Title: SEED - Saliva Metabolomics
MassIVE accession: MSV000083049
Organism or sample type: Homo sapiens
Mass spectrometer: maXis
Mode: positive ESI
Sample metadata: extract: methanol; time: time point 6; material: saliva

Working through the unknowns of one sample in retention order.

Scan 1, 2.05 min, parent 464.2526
strong (>30%): 127.0875 [C6H11N2O+] 155.0826 [C7H11N2O2+] 213.1244 [C10H17N2O3+] 310.1779
medium (5-30%): 70.0660 [C4H8N+] 126.0565 [C6H8NO2+] 128.0909 156.0854 167.1186 [C9H15N2O+] 195.1144 [C10H15N2O2+] 214.1272 252.1346 [C12H18N3O3+] 288.1171 [C11H18N3O6+] 311.1823 349.1875 [C17H25N4O4+] 444.6812
weak (<5%): 116.0724 [C5H10NO2+] 421.1533
ID: [M+H]+ of C22H33N5O6; probably NCC(=O)N1CCCC1C(=O)N1CCCC1C(=O)N1CCCC1C(=O)N1CCCC1C(=O)O or a near isomer.
Chance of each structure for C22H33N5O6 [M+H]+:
  NCC(=O)N1CCCC1C(=O)N1CCCC1C(=O)N1CCCC1C(=O)N1CCCC1C(=O)O (73%)
  something else (27%)

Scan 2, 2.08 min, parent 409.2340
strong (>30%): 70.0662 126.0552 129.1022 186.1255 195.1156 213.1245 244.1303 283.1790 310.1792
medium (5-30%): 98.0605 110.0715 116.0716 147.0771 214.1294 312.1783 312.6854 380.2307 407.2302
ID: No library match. No formula scored well. Low-mass fragments fit 116.0716 C5H10NO2+, 70.0662 C4H8N+.

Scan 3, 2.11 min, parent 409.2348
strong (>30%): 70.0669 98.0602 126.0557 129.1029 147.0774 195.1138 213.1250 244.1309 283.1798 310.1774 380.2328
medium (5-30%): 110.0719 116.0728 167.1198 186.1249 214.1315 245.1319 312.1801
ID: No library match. No formula scored well. Low-mass fragments fit 70.0669 C4H8N+.

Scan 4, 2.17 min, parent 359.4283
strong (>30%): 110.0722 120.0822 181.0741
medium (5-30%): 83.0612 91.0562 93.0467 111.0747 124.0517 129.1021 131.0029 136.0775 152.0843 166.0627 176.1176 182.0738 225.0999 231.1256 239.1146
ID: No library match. No formula scored well. Low-mass fragments fit 83.0612 C4H7N2+.

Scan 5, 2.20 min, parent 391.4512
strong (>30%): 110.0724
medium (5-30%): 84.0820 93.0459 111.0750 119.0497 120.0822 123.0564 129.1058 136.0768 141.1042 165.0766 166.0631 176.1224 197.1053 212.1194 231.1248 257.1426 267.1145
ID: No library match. No formula scored well. Low-mass fragments fit 141.1042 C7H13N2O+, 84.0820 C5H10N+.

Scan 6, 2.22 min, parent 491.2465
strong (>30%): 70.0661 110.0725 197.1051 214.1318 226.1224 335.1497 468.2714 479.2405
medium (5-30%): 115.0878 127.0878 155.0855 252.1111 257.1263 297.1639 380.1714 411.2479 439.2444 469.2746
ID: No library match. No formula scored well. Low-mass fragments fit 115.0878 C5H11N2O+, 70.0661 C4H8N+.

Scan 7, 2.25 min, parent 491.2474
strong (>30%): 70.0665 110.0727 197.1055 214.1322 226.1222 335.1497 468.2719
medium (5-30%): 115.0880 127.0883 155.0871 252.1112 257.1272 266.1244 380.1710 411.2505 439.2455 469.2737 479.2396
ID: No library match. No formula scored well. Low-mass fragments fit 115.0880 C5H11N2O+, 70.0665 C4H8N+.

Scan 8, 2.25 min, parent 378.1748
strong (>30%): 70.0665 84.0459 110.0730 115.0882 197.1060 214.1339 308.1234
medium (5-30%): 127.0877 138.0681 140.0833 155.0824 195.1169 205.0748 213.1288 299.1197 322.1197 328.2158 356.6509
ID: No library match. No formula scored well. Low-mass fragments fit 115.0882 C5H11N2O+, 84.0459 C4H6NO+, 70.0665 C4H8N+.

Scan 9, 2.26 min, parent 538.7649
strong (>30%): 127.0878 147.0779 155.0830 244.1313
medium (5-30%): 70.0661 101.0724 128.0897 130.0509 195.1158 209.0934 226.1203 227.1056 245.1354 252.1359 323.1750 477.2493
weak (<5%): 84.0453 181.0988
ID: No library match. No formula scored well. Low-mass fragments fit 101.0724 C4H9N2O+, 70.0661 C4H8N+.

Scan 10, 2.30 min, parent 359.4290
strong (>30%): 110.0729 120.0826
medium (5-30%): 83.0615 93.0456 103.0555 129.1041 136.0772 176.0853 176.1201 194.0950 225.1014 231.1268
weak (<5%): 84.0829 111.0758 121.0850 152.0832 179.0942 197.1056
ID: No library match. No formula scored well. Low-mass fragments fit 129.1041 C6H13N2O+, 83.0615 C4H7N2+.

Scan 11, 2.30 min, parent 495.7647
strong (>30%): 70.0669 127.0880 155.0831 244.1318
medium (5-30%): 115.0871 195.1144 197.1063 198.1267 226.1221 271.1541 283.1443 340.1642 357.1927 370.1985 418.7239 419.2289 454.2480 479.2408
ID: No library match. No formula scored well. Low-mass fragments fit 115.0871 C5H11N2O+, 70.0669 C4H8N+.

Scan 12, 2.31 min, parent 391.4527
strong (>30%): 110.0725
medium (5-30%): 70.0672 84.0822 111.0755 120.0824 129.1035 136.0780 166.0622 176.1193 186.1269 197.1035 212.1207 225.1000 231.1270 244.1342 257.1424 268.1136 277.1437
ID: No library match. No formula scored well. Low-mass fragments fit 84.0822 C5H10N+, 70.0672 C4H8N+.

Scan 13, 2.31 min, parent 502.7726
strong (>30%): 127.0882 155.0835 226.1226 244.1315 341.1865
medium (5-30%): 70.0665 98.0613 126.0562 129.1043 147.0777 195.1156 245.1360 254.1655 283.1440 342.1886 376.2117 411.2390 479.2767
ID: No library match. No formula scored well. Low-mass fragments fit 129.1043 C6H13N2O+, 70.0665 C4H8N+.

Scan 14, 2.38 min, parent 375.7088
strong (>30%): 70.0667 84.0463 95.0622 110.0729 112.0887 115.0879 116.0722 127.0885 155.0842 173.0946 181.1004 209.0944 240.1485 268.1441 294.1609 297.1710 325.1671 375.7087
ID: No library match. No formula scored well. Low-mass fragments fit 127.0885 C6H11N2O+, 116.0722 C5H10NO2+, 115.0879 C5H11N2O+, 95.0622 C5H7N2+, 84.0463 C4H6NO+, 70.0667 C4H8N+.

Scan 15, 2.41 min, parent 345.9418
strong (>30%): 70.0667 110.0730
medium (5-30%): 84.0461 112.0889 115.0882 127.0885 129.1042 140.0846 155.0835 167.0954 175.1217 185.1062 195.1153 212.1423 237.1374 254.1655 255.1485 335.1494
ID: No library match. No formula scored well. Low-mass fragments fit 129.1042 C6H13N2O+, 127.0885 C6H11N2O+, 115.0882 C5H11N2O+, 84.0461 C4H6NO+, 70.0667 C4H8N+.
